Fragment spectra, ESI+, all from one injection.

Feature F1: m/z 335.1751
[70.065(90)(C4H8N+) 72.081(83)(C4H10N+) 84.045(12)(C4H6NO+) 96.045(14)(C5H6NO+) 110.072(27)(C5H8N3+) 130.050(17)(C5H8NO3+) 143.118(43)(C7H15N2O+) 147.077(27)(C5H11N2O3+) 152.107(77)(C9H14NO+) 156.077(17)(C6H10N3O2+) 176.082(13)(C9H10N3O+) 188.072(11)(C11H10NO2+) 189.073(10) 227.103(28)(C10H15N2O4+) 233.129(49)(C13H17N2O2+) 244.130(100)(C10H18N3O4+ loss of C6H5N) 245.133(11) 261.124(12)(C14H17N2O3+ loss of C2H6N2O)]
-> Ion formula probably C16H23N4O4+. It comes off at 10.9 min.

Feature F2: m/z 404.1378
[85.029(4) 86.097(5)(C5H12N+) 97.029(7)(C5H5O2+) 98.984(6)(H4O4P+) 115.039(3) 136.062(100)(C5H6N5+) 137.065(6) 164.107(2) 188.071(9)(C11H10NO2+) 194.118(2) 196.134(4)(C11H18NO2+) 210.114(2) 212.128(5)(C11H18NO3+) 213.017(16) 230.139(9) 323.197(15) 353.207(2) 371.219(3)]
-> Tentatively B-Factor, CCCCOP(=O)(O)OC1C(CO)OC(n2cnc3c(N)ncnc32)C1O or a related isomer (C14H22N5O7P, [M+H]+). Likely class: Purine nucleotides. It comes off at 11.0 min.
Possible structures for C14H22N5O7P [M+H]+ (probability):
B-Factor, CCCCOP(=O)(O)OC1C(CO)OC(n2cnc3c(N)ncnc32)C1O 0.25
none of these 0.75

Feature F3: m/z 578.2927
[56.049(7)(C3H6N+) 70.065(9)(C4H8N+) 120.048(23)(C4H10NOS+) 203.104(10)(C8H15N2O4+) 229.155(100)(C11H21N2O3+) 230.159(12) 245.096(9) 259.076(11) 267.135(13)(C13H19N2O4+) 268.130(14)(C12H18N3O4+) 288.102(8) 312.193(20)(C15H26N3O4+) 332.128(20)(C13H22N3O5S+) 350.138(10)(C13H24N3O6S+) 358.181(13)(C16H28N3O4S+) 376.191(27)(C16H30N3O5S+) 377.195(6) 514.288(12)(C23H40N5O8+ loss of CH4OS)]
-> Ion formula probably C24H44N5O9S+. It comes off at 11.0 min.

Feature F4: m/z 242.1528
[69.070(7)(C5H9+) 70.065(2) 84.044(57)(C4H6NO+) 85.048(3) 86.096(100)(C5H12N+) 87.100(6) 113.071(1) 129.066(25)(C5H9N2O2+) 130.070(2) 141.066(2) 151.022(1) 152.106(1) 169.134(3) 195.114(1) 197.129(62)(C10H17N2O2+ loss of CH3NO) 198.132(7) 210.124(2) 225.124(6)(C11H17N2O3+ loss of NH3)]
-> Tentatively CC(C)CC1NC(=O)C(CCC(N)=O)NC1=O or a related isomer (C11H19N3O3, [M+H]+). Likely class: Carboxylic acids and derivatives. It comes off at 11.0 min.
Possible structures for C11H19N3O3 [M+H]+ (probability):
CC(C)CC1NC(=O)C(CCC(N)=O)NC1=O 0.63
none of these 0.37

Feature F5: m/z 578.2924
[56.049(6)(C3H6N+) 70.065(10)(C4H8N+) 120.048(21)(C4H10NOS+) 203.103(7)(C8H15N2O4+) 229.155(100)(C11H21N2O3+) 230.159(13) 245.096(8) 259.075(11) 267.135(11)(C13H19N2O4+) 268.130(14)(C12H18N3O4+) 286.140(5)(C12H20N3O5+) 288.102(9) 312.193(19)(C15H26N3O4+) 332.128(19)(C13H22N3O5S+) 350.138(10)(C13H24N3O6S+) 358.180(12)(C16H28N3O4S+) 376.191(25)(C16H30N3O5S+) 514.288(12)(C23H40N5O8+ loss of CH4OS)]
-> Ion formula probably C24H44N5O9S+. It comes off at 11.0 min.

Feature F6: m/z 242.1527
[69.070(9)(C5H9+) 70.065(2) 84.044(64)(C4H6NO+) 85.048(3) 86.096(100)(C5H12N+) 87.100(6) 113.071(1) 129.066(29)(C5H9N2O2+) 130.069(2) 151.022(1) 152.107(1) 169.134(3) 197.129(61)(C10H17N2O2+ loss of CH3NO) 198.132(7) 225.124(6)(C11H17N2O3+ loss of NH3)]
-> Tentatively CC(C)CC1NC(=O)C(CCC(N)=O)NC1=O or a related isomer (C11H19N3O3, [M+H]+). Likely class: Carboxylic acids and derivatives. It comes off at 11.1 min.
Possible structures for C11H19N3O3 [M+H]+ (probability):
CC(C)CC1NC(=O)C(CCC(N)=O)NC1=O 0.63
none of these 0.37

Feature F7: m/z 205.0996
[74.024(2) 117.070(3) 118.065(38)(C8H8N+ from *c1c[nH]c2ccccc12) 119.069(3) 130.066(4)(C9H8N+ indolylmethyl (quinolinium)) 132.081(12)(C9H10N+ from *Cc1c[nH]c2ccccc12) 142.066(5)(C10H8N+ loss of CH5NO2) 143.073(5) 144.081(25)(C10H10N+ loss of CH3NO2) 145.084(3) 146.060(100)(C9H8NO+ loss of C2H5NO) 147.064(10) 159.092(11)(C10H11N2+ tryptophan immonium) 160.076(1) 170.061(9)(C11H8NO+ loss of H2O + NH3) 171.064(1) 188.071(23)(C11H10NO2+ loss of NH3) 189.074(3)]
-> Likely Tryptophan, NC(Cc1c[nH]c2ccccc12)C(=O)O (C11H12N2O2, [M+H]+). Likely class: Indoles and derivatives. It comes off at 11.1 min.
Possible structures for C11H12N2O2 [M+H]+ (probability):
Tryptophan, NC(Cc1c[nH]c2ccccc12)C(=O)O 0.70
none of these 0.30

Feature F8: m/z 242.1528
[69.070(8)(C5H9+) 70.065(2) 84.044(62)(C4H6NO+) 85.048(3) 86.096(100)(C5H12N+) 87.100(5) 113.071(1) 129.066(29)(C5H9N2O2+) 130.069(2) 152.107(1) 169.135(2) 197.129(62)(C10H17N2O2+ loss of CH3NO) 198.132(7) 225.124(7)(C11H17N2O3+ loss of NH3)]
-> Tentatively CC(C)CC1NC(=O)C(CCC(N)=O)NC1=O or a related isomer (C11H19N3O3, [M+H]+). Likely class: Carboxylic acids and derivatives. It comes off at 11.1 min.
Possible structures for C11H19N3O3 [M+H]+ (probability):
CC(C)CC1NC(=O)C(CCC(N)=O)NC1=O 0.63
none of these 0.37

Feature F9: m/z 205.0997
[74.024(2) 115.055(1) 117.070(3) 118.065(39)(C8H8N+ from *c1c[nH]c2ccccc12) 119.069(4) 130.066(4)(C9H8N+ indolylmethyl (quinolinium)) 132.081(12)(C9H10N+ from *Cc1c[nH]c2ccccc12) 142.066(5)(C10H8N+ loss of CH5NO2) 143.073(6) 144.081(26)(C10H10N+ loss of CH3NO2) 145.084(3) 146.060(100)(C9H8NO+ loss of C2H5NO) 147.064(11) 159.092(10)(C10H11N2+ tryptophan immonium) 160.076(1) 170.060(9)(C11H8NO+ loss of H2O + NH3) 188.071(23)(C11H10NO2+ loss of NH3) 189.074(3)]
-> Likely Tryptophan, NC(Cc1c[nH]c2ccccc12)C(=O)O (C11H12N2O2, [M+H]+). Likely class: Indoles and derivatives. It comes off at 11.1 min.
Possible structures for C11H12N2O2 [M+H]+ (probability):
Tryptophan, NC(Cc1c[nH]c2ccccc12)C(=O)O 0.71
none of these 0.29

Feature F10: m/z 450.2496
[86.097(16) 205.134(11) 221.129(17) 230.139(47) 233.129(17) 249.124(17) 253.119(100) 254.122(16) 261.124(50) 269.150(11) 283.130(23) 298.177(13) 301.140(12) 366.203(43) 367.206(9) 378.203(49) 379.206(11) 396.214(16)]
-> Reads as magnesium adduct ion (MgC18H39N4O5Cl+). It comes off at 11.2 min.

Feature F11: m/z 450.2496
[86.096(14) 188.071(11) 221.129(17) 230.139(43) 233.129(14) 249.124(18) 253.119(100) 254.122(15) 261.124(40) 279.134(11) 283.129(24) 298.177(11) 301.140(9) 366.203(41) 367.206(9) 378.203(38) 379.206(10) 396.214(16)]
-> Reads as magnesium adduct ion (MgC18H39N4O5Cl+). It comes off at 11.3 min.

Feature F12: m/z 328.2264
[70.065(13)(C4H8N+) 72.081(46)(C4H10N+) 73.084(3) 86.096(100)(C5H12N+) 87.100(6) 116.071(73)(C5H10NO2+) 117.074(3) 122.071(2) 123.079(4) 146.060(3) 185.165(50)(C10H21N2O+) 186.169(7) 187.144(7)(C9H19N2O2+) 188.071(38) 205.097(5) 213.160(5)(C11H21N2O2+) 229.156(4)(C11H21N2O3+ loss of C5H9NO) 253.113(2)]
-> Tentatively Leu-Val-Pro, CC(C)CC(N)C(=O)NC(C(=O)N1CCCC1C(=O)O)C(C)C or a related isomer (C16H29N3O4, [M+H]+). Likely class: Carboxylic acids and derivatives. It comes off at 11.4 min.
Possible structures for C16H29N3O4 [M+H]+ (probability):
Ile-Val-Pro, CCC(C)C(N)C(=O)NC(C(=O)N1CCCC1C(=O)O)C(C)C 0.10
Val-Ile-Pro, CCC(C)C(NC(=O)C(N)C(C)C)C(=O)N1CCCC1C(=O)O 0.08
Leu-Val-Pro, CC(C)CC(N)C(=O)NC(C(=O)N1CCCC1C(=O)O)C(C)C 0.06
Val-Leu-Pro, CC(C)CC(NC(=O)C(N)C(C)C)C(=O)N1CCCC1C(=O)O 0.04
none of these 0.72

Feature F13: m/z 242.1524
[69.070(2) 84.044(44)(C4H6NO+) 85.048(1) 86.096(100)(C5H12N+) 87.100(5) 113.071(3) 129.066(6)(C5H9N2O2+) 141.066(4) 152.107(1) 197.129(44)(C10H17N2O2+ loss of CH3NO) 198.132(5) 225.124(6)(C11H17N2O3+ loss of NH3)]
-> Tentatively CC(C)CC1NC(=O)C(CCC(N)=O)NC1=O or a related isomer (C11H19N3O3, [M+H]+). Likely class: Carboxylic acids and derivatives. It comes off at 11.4 min.
Possible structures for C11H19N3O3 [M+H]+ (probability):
CC(C)CC1NC(=O)C(CCC(N)=O)NC1=O 0.63
none of these 0.37

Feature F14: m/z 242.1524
[69.070(2) 84.044(43)(C4H6NO+) 85.048(2) 86.096(100)(C5H12N+) 87.100(5) 113.071(3) 129.066(6)(C5H9N2O2+) 141.066(4) 152.108(1) 169.134(1) 197.129(41)(C10H17N2O2+ loss of CH3NO) 198.132(5) 225.124(7)(C11H17N2O3+ loss of NH3)]
-> Tentatively CC(C)CC1NC(=O)C(CCC(N)=O)NC1=O or a related isomer (C11H19N3O3, [M+H]+). Likely class: Carboxylic acids and derivatives. It comes off at 11.4 min.
Possible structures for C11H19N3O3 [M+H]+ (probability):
CC(C)CC1NC(=O)C(CCC(N)=O)NC1=O 0.63
none of these 0.37

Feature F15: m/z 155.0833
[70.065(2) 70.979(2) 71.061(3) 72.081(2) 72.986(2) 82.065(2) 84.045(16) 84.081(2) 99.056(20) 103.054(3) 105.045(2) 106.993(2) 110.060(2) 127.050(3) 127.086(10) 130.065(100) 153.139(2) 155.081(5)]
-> Ion formula probably C7H11N2O2+. Much of the strong signal is not assigned to this ion. It comes off at 11.6 min.

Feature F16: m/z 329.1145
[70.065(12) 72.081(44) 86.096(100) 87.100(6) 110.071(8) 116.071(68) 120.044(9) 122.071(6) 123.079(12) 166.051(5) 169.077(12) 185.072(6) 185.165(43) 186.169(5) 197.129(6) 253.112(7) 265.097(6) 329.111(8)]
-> Fragments with one fitting formula: 122.071 C6H8N3+, 116.071 C5H10NO2+, 110.071 C5H8N3+, 86.096 C5H12N+, 72.081 C4H10N+, 70.065 C4H8N+. Commonly read as 86.096 (leucine or isoleucine immonium), though other structures fit. Formula: undetermined. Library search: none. It comes off at 11.7 min.

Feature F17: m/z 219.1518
[67.054(4)(C5H7+) 69.045(9)(C3H5N2+) 70.065(11)(C4H8N+) 72.081(100)(C4H10N+) 73.085(8) 74.024(5) 86.096(14)(C5H12N+) 91.054(5)(C7H7+) 103.055(10)(C8H7+) 107.048(4) 110.071(4) 120.081(53)(C8H10N+ loss of C5H9NO) 121.085(6) 173.107(6)(C11H13N2+ loss of C2H6O) 200.107(4) 201.102(11) 217.117(3) 217.141(7)]
-> Ion formula probably C13H19N2O+. This spectrum alone may not be enough to confirm it. It comes off at 11.8 min.

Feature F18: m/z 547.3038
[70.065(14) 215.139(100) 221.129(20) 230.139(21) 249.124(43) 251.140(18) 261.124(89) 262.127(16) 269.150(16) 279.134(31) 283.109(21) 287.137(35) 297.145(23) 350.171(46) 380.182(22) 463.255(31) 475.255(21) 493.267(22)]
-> Neutral losses: 3 H2O to 493.267. Fragments with one fitting formula: 70.065 C4H8N+. Candidate ion formulas, none certain: C27H44N2NaO8+ (score 0.17, explains 100%). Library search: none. It comes off at 11.8 min.

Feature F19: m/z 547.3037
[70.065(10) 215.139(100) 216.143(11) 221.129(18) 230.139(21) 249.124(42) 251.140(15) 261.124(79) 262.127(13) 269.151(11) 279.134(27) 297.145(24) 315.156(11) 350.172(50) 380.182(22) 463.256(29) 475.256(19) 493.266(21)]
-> Neutral losses: 3 H2O to 493.266. Fragments with one fitting formula: 70.065 C4H8N+. Candidate ion formulas, none certain: C27H44N2NaO8+ (score 0.17, explains 97%). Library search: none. It comes off at 11.8 min.

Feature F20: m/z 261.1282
[70.065(26)(C4H8N+) 84.044(17)(C4H6NO+) 86.097(8)(C5H12N+) 91.055(12)(C7H7+) 103.054(12)(C8H7+) 104.053(16) 107.049(10)(C7H7O+) 113.071(14)(C5H9N2O+) 116.071(26)(C5H10NO2+) 120.081(100)(C8H10N+) 130.065(8)(C9H8N+) 141.103(7)(C7H13N2O+) 169.134(10) 175.087(18)(C10H11N2O+ loss of C4H6O2) 197.129(98) 198.132(10) 203.082(45)(C11H11N2O2+ loss of C3H6O) 245.092(12)(C13H13N2O3+ loss of CH4)]
-> Likely formula C14H16N2O3 ([M+H]+, ion C14H17N2O3+). It comes off at 11.8 min.

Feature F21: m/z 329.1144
[70.065(16)(C4H8N+) 72.081(48)(C4H10N+) 86.096(100)(C5H12N+) 110.072(20) 116.071(67)(C5H10NO2+) 120.045(19)(C7H6NO+) 122.071(20) 123.079(37) 124.087(12) 169.076(13)(C11H9N2+) 185.071(11)(C11H9N2O+) 185.165(41) 191.129(10) 221.140(10) 241.098(14)(C14H13N2O2+ loss of CH5NaO3) 253.112(23) 265.097(11) 329.110(26)(C15H18N2NaO5+ precursor)]
-> Ion formula probably C15H18N2NaO5+. Another ion of the same compound would help confirm this. It comes off at 11.8 min.

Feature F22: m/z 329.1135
[70.065(17)(C4H8N+) 72.081(47)(C4H10N+) 86.096(100)(C5H12N+) 110.071(31) 116.071(67)(C5H10NO2+) 120.045(14)(C7H6NO+) 120.081(14)(C8H10N+) 122.071(25) 123.079(47)(C6H12NaO+) 124.087(17) 139.098(11) 169.076(12)(C11H9N2+) 185.165(43) 191.130(15) 221.140(14) 241.098(13)(C14H13N2O2+ loss of CH5NaO3) 253.112(32) 329.111(34)(C15H18N2NaO5+ precursor)]
-> Ion formula probably C15H18N2NaO5+. Another ion of the same compound would help confirm this. It comes off at 11.9 min.

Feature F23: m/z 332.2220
[69.070(3) 72.081(6)(C4H10N+) 74.060(25)(C3H8NO+) 86.096(100)(C5H12N+) 87.100(6) 110.072(4)(C5H8N3+) 118.087(9)(C5H12NO2+) 122.072(3) 123.079(7) 124.086(3) 142.123(15)(C8H16NO+) 173.129(10)(C8H17N2O2+) 187.144(24)(C9H19N2O2+) 197.129(3) 201.124(12)(C9H17N2O3+) 215.139(7)(C10H19N2O3+) 219.134(49)(C9H19N2O4+) 220.137(6)]
-> Tentatively Ile-Thr-Val, CCC(C)C(N)C(=O)NC(C(=O)NC(C(=O)O)C(C)C)C(C)O or a related isomer (C15H29N3O5, [M+H]+). Likely class: Polypeptides. It comes off at 11.9 min.
Possible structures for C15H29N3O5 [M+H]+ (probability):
Ile-Thr-Val, CCC(C)C(N)C(=O)NC(C(=O)NC(C(=O)O)C(C)C)C(C)O 0.41
Leu-Thr-Val, CC(C)CC(N)C(=O)NC(C(=O)NC(C(=O)O)C(C)C)C(C)O 0.07
none of these 0.52

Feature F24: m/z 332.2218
[69.070(3) 72.081(5)(C4H10N+) 74.060(25)(C3H8NO+) 86.096(100)(C5H12N+) 87.100(6) 118.086(9)(C5H12NO2+) 123.079(3) 142.123(14)(C8H16NO+) 152.107(4) 173.129(9)(C8H17N2O2+) 187.144(26)(C9H19N2O2+) 188.148(3) 197.129(3) 201.124(11)(C9H17N2O3+) 215.140(7)(C10H19N2O3+) 219.134(48)(C9H19N2O4+) 220.137(6) 229.118(3)]
-> Tentatively Ile-Thr-Val, CCC(C)C(N)C(=O)NC(C(=O)NC(C(=O)O)C(C)C)C(C)O or a related isomer (C15H29N3O5, [M+H]+). Likely class: Polypeptides. It comes off at 12.0 min.
Possible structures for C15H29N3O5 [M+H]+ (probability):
Ile-Thr-Val, CCC(C)C(N)C(=O)NC(C(=O)NC(C(=O)O)C(C)C)C(C)O 0.41
Leu-Thr-Val, CC(C)CC(N)C(=O)NC(C(=O)NC(C(=O)O)C(C)C)C(C)O 0.07
none of these 0.52

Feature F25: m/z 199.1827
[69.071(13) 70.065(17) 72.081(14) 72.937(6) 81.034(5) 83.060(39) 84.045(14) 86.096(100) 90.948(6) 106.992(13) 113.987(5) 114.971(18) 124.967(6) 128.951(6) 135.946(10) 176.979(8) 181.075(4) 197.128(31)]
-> Fragments with one fitting formula: 72.081 C4H10N+. Formula: undetermined. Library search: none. It comes off at 12.0 min.

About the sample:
Instrument: maXis
Preparation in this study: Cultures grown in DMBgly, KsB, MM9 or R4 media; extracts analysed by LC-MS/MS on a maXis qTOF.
Medium: MM9
Run type: medium control
Dataset: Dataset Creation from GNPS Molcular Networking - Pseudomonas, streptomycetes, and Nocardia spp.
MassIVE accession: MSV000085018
